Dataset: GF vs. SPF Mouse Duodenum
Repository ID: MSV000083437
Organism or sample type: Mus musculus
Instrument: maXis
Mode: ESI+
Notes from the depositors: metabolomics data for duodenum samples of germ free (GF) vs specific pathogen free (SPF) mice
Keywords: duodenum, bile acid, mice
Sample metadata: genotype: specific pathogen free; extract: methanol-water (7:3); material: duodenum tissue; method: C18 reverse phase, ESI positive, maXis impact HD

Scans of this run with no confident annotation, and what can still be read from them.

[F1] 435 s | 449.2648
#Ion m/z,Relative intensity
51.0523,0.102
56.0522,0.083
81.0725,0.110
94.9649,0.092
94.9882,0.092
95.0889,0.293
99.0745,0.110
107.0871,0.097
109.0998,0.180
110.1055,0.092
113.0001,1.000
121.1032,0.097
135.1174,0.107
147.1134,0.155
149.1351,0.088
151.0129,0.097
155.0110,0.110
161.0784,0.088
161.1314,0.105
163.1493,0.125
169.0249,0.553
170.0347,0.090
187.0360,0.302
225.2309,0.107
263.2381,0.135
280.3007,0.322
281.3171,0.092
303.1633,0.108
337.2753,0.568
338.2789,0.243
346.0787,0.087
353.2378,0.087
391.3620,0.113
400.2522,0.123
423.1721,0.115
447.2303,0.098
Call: Fragments with one fitting formula: 135.1174 C10H15+.

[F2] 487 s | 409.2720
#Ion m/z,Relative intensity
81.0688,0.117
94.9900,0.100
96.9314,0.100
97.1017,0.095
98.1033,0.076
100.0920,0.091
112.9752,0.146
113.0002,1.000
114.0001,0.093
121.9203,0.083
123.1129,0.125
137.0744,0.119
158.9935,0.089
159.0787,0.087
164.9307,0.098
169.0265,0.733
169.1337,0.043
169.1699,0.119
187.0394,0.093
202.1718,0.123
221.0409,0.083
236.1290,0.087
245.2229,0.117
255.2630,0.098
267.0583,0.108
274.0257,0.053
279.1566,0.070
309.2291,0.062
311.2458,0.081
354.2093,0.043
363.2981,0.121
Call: Fragments with one fitting formula: 169.1699 C10H21N2+, 97.1017 C7H13+.

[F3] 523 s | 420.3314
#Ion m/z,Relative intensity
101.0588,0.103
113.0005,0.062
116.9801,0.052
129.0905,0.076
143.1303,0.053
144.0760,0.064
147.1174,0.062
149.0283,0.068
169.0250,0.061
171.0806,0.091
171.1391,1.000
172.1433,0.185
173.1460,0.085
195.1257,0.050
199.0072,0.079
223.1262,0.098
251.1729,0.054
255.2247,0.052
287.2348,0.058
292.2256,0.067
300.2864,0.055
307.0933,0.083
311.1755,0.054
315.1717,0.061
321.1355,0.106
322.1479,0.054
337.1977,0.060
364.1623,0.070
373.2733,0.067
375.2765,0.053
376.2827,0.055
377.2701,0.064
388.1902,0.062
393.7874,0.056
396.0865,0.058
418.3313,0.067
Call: Fragments with one fitting formula: 147.1174 C11H15+, 144.0760 C5H10N3O2+.

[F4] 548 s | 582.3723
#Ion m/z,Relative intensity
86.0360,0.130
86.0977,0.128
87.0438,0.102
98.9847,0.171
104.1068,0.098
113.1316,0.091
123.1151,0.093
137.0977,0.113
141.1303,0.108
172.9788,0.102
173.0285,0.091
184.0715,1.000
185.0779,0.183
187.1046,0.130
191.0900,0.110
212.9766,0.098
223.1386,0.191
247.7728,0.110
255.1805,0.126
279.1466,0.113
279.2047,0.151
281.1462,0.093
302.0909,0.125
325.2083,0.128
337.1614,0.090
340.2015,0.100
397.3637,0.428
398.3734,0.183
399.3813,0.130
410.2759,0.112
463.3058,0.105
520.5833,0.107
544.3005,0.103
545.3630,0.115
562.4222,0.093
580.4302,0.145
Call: Fragments with one fitting formula: 104.1068 C5H14NO+, 87.0438 C4H7O2+.

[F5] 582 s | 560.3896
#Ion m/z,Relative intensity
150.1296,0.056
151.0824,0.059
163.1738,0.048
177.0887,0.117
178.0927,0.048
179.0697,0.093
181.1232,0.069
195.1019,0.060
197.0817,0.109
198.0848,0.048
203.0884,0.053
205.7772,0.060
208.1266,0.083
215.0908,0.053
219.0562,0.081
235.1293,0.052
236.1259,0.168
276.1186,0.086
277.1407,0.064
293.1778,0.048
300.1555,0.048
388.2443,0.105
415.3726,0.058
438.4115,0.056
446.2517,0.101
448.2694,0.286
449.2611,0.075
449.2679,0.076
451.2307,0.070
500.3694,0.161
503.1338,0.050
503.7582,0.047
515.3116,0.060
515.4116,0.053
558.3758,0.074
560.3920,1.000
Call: Losses from the precursor: C2H4O2 to 500.3694. Ranked ion formulas (unconfirmed): C28H54N3O8+ (score 0.11, explains 56%).

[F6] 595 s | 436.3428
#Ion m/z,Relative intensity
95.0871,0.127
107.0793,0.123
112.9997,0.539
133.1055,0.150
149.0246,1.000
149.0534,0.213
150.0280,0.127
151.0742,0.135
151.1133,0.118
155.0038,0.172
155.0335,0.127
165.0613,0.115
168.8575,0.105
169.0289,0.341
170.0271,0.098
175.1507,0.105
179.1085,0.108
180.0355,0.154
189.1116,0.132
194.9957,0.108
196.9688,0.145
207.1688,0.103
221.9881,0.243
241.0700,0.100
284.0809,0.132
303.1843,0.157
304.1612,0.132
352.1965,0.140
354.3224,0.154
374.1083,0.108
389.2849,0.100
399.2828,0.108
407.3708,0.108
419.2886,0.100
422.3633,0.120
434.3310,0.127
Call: Main product ions: 189.1116 C9H17O4+, 155.0335 C7H7O4+. Best ion formula, uncertain: C26H46NO4+. Some main peaks are unassigned, so the spectrum may be mixed.

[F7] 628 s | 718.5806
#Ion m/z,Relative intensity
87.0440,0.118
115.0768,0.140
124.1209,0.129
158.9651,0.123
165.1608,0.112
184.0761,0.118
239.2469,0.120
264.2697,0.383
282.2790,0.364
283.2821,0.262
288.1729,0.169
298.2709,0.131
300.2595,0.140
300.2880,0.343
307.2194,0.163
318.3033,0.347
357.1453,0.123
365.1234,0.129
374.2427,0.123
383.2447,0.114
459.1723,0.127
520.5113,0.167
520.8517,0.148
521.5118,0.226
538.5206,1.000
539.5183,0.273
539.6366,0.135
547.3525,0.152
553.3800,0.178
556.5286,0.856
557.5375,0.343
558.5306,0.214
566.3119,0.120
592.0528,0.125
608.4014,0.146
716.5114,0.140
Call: Losses from the precursor: C6H10O5 to 556.5286. Main product ions: 556.5286 C34H70NO4+, 538.5206 C34H68NO3+. Likely the lipid HexCer 34:0;O3 (C40H79NO9, [M+H]+).

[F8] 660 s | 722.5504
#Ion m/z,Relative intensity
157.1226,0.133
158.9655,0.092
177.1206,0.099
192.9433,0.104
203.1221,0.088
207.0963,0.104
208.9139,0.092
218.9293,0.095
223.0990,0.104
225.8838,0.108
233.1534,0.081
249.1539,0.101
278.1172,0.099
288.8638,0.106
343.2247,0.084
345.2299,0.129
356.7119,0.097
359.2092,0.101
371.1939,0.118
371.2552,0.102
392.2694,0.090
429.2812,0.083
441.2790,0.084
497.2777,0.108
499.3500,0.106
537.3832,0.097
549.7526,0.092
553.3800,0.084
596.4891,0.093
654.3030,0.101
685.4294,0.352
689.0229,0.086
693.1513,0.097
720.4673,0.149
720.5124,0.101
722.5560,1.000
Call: The ion is C40H77NNaO8+. This ion alone may not settle the call.

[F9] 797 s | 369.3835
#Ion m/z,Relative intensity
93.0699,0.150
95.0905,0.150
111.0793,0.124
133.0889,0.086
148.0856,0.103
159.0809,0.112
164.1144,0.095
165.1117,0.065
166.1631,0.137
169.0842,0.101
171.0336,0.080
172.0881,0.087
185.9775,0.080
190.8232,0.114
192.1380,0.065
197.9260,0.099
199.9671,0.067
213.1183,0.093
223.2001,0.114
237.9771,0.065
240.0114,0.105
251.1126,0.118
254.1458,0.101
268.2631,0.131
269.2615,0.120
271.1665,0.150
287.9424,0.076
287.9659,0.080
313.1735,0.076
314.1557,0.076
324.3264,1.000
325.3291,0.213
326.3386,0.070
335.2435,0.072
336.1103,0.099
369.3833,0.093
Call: Losses from the precursor: C2H7N to 324.3264. Peaks explained: 324.3264 C21H42NO+, 268.2631 C17H34NO+, 93.0699 C7H9+. Ion C23H49N2O+, likely [M+H]+ of C23H48N2O; structure open.
